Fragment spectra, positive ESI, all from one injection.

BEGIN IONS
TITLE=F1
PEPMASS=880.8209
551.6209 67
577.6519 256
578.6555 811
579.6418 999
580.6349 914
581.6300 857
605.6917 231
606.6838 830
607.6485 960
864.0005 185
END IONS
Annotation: Best ion formula, uncertain: C55H108NO6+. The selected precursor is its M+2 isotope peak. tR 28.9 min.

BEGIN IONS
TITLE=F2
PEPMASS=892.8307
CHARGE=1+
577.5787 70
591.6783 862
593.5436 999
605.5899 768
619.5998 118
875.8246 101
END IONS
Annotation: The ion is C56H110NO6+. A better scan would help confirm this. tR 29.0 min.

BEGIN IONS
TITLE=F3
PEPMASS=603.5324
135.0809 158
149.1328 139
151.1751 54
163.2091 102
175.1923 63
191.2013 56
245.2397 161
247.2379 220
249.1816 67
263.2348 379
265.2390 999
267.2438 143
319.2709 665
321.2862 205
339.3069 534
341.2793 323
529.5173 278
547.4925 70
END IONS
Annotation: Best ion formula, uncertain: C39H71O4+. tR 29.0 min.

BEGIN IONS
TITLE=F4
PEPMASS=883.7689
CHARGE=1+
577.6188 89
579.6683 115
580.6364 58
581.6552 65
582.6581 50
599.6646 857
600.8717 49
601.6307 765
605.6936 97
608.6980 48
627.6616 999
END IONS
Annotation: The ion is C55H104NaO6+. A better scan would help confirm this. tR 28.8 min.

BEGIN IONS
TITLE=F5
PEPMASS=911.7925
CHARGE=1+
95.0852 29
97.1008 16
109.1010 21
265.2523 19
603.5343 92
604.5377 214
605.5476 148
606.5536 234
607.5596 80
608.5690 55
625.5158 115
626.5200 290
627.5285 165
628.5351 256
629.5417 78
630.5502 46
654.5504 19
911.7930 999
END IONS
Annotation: Best ion formula, uncertain: C57H106NaO6+. The selected precursor is its M+2 isotope peak. tR 29.0 min.

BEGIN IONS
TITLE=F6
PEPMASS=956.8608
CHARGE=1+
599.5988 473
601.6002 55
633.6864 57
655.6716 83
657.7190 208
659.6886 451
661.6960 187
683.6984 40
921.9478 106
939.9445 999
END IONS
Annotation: Best ion formula, uncertain: C61H114NO6+. tR 29.0 min.

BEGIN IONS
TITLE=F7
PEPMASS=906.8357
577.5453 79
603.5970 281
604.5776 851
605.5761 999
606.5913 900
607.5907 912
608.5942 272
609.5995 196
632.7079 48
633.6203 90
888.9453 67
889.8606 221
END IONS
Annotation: Best ion formula, uncertain: C57H110NO6+. The selected precursor is its M+2 isotope peak. tR 28.9 min.

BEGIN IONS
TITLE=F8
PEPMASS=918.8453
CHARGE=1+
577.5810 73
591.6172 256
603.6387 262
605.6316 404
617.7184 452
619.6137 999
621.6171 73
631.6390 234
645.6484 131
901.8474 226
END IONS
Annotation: Best ion formula, uncertain: C58H112NO6+. tR 29.1 min.

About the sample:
Organism: Homo sapiens
Mass spectrometer: LTQ Velos ETD
Study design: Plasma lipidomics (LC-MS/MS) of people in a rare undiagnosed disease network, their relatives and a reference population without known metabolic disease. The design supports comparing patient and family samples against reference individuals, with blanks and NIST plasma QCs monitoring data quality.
Method: LC-MS/MS lipidomics positive mode
Material: blood plasma
Clinical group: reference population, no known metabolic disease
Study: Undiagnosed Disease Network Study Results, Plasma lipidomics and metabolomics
